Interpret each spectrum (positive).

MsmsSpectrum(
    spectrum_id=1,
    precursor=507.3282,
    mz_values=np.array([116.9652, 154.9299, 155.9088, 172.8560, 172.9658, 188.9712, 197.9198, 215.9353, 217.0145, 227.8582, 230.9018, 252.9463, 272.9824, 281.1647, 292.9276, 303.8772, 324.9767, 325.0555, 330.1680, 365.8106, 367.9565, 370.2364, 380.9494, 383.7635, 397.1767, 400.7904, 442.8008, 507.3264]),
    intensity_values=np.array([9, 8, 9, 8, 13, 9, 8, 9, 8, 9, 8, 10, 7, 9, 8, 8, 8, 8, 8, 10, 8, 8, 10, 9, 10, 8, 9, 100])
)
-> Ion formula probably C27H48NaO7+. Another ion of the same compound would help confirm this. Retention 6.9 min.

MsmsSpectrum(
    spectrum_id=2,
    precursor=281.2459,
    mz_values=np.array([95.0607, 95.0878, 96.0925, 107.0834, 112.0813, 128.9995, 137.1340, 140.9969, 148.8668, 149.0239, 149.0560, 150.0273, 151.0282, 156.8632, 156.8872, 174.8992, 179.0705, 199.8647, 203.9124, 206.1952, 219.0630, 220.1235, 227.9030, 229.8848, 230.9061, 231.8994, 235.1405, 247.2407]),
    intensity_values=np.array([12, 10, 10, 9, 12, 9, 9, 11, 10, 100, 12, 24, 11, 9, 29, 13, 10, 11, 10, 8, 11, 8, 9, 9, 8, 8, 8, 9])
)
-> Ion formula probably C18H33O2+. This scan alone may not settle the call. Much of the strong signal is not assigned to this ion. Retention 7.2 min.

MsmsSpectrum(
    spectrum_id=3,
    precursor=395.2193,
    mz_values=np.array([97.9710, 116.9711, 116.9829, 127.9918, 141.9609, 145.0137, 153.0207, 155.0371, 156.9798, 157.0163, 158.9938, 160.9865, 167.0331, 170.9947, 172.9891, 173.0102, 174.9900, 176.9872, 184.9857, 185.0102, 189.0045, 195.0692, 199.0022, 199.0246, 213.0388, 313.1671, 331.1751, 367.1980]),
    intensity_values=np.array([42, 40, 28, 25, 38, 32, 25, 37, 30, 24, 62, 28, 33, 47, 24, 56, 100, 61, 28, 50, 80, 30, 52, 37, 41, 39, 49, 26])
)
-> Reads as metal adduct ion. This scan alone may not settle the call. (p = 0.61). Retention 9.1 min.

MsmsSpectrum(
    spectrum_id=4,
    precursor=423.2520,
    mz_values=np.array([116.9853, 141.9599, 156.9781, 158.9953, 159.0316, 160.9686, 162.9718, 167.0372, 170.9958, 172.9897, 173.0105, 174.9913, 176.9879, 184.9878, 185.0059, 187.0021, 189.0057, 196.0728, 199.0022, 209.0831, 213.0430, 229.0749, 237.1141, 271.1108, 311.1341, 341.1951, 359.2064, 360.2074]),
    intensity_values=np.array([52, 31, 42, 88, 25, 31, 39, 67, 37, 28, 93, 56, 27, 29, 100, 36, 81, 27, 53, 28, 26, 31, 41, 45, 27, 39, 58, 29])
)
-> No annotation. Retention 10.2 min.

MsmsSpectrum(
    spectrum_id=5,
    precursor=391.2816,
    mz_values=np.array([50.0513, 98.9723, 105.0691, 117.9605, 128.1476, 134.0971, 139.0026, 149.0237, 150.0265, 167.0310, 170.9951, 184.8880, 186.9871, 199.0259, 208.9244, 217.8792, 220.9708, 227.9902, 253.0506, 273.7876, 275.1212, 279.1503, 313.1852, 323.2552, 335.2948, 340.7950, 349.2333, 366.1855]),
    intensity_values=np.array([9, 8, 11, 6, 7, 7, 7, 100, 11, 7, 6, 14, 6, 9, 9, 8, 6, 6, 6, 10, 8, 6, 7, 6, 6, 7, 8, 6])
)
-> Ion formula probably C24H39O4+. Class: Benzene and substituted derivatives. (p = 0.86). Retention 11.2 min.
Annotated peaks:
  105.0691 C8H9+
  149.0237 C8H5O3+
  323.2552 C20H35O3+ loss of C4H4O
  335.2948 C22H39O2+ loss of C2O2
  349.2333 C21H33O4+ loss of C3H6

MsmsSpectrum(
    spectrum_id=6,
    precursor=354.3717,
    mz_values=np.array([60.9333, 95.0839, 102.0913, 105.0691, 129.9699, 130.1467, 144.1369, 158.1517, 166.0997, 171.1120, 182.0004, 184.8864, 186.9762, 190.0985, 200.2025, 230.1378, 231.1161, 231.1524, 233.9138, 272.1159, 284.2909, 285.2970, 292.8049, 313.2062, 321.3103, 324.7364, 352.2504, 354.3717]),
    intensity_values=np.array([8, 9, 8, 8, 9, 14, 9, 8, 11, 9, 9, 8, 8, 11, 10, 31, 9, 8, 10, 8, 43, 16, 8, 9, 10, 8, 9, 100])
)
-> The ion is C23H48NO+. This scan alone may not settle the call. Much of the strong signal is not assigned to this ion. Retention 11.4 min.

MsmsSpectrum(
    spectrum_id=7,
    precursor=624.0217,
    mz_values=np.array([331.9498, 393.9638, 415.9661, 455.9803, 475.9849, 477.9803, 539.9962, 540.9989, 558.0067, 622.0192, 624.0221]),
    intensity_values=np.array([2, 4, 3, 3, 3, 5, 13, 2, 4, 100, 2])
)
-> Reads as inorganic or metal-containing ion. This scan alone may not settle the call. (p = 0.76). Retention 12.3 min.

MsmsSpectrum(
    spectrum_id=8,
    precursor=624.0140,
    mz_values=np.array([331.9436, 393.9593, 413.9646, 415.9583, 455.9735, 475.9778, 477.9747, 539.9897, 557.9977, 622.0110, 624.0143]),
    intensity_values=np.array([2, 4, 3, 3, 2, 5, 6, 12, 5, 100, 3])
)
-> Reads as inorganic or metal-containing ion. (p = 0.80). Retention 12.8 min.

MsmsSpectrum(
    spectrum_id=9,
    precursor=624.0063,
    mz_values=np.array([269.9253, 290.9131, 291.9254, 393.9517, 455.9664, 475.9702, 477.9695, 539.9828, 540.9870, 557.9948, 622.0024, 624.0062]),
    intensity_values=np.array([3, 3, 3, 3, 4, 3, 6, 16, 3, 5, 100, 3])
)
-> Reads as inorganic or metal-containing ion. (p = 0.80). Retention 13.4 min.

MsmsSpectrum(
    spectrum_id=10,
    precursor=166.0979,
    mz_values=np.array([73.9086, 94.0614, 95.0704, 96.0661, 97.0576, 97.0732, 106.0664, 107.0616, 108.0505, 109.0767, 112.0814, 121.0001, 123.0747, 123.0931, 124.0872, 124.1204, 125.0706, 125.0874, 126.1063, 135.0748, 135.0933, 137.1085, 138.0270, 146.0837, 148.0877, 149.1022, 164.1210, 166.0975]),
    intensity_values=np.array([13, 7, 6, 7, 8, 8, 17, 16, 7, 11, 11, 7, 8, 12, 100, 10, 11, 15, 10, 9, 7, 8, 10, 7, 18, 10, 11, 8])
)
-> Ion C8H12N3O+, likely [M+H]+ of C8H11N3O; structure open. This scan alone may not settle the call. (p = 0.87). Retention 16.2 min.
Annotated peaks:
  109.0767 C6H9N2+ loss of C2H3NO
  124.0872 C6H10N3+ loss of C2H2O
  125.0706 C6H9N2O+ loss of C2H3N
  148.0877 C8H10N3+ loss of H2O
  166.0975 precursor

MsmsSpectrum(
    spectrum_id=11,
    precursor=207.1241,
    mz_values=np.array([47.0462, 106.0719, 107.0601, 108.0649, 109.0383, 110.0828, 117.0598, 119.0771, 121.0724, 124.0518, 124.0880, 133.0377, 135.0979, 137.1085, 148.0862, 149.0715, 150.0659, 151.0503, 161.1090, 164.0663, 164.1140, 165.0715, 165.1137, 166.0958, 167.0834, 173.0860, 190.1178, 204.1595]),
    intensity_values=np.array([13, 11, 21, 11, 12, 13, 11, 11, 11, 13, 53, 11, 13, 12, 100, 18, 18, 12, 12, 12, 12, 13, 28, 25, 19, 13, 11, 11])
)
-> Ion formula probably C10H15N4O+. This scan alone may not settle the call. Retention 16.2 min.

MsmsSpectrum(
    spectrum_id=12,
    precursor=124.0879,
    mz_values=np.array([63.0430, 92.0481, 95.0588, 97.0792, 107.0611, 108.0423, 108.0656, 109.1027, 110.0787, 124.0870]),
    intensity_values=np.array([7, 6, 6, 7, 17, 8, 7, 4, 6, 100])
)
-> Mass differences fit NH3 to 107.0611. Retention 16.2 min.

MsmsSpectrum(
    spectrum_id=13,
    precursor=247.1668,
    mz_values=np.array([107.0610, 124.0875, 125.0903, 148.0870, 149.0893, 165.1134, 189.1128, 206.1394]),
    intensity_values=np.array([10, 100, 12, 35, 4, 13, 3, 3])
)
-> Ion formula probably C12H19N6+. (p = 0.74). Retention 16.3 min.
Annotated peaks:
  107.0610 C6H7N2+
  124.0875 C6H10N3+
  148.0870 C8H10N3+ loss of C4H9N3
  165.1134 C8H13N4+ loss of C4H6N2

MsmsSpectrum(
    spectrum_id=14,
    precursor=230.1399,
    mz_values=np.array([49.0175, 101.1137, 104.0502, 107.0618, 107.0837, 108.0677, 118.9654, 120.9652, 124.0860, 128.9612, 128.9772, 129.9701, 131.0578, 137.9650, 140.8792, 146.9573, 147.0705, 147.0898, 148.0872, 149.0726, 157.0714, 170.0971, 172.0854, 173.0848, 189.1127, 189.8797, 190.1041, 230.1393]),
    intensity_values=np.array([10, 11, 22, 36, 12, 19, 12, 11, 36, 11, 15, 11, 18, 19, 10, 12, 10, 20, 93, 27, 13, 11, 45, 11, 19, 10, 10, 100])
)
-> The ion is C12H16N5+. This scan alone may not settle the call. Retention 16.3 min.

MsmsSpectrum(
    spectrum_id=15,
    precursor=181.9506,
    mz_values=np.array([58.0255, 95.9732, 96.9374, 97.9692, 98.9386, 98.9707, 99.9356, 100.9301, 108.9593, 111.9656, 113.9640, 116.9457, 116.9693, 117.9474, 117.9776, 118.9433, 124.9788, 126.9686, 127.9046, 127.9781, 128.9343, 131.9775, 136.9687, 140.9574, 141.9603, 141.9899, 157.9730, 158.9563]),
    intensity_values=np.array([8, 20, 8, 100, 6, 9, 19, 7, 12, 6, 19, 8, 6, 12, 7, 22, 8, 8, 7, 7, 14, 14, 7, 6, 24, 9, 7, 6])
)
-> Reads as inorganic or metal-containing ion. (p = 0.80). Retention 16.5 min.

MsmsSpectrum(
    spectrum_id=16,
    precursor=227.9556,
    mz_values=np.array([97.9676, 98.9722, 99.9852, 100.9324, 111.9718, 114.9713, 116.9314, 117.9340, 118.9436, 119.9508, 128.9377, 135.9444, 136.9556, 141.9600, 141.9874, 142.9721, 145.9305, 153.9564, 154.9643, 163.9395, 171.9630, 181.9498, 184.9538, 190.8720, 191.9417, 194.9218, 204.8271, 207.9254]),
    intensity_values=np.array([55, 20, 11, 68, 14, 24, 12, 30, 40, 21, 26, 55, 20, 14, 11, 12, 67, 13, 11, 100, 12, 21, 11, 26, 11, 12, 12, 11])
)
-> Mass differences fit CH2O2 to 181.9498, CH2O2 + H2O to 163.9395, C2H2O3 to 153.9564. Retention 17.0 min.

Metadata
Instrument: maXis
This injection: method: organic extract, maXis; run type: blank
Dataset: Human dataset
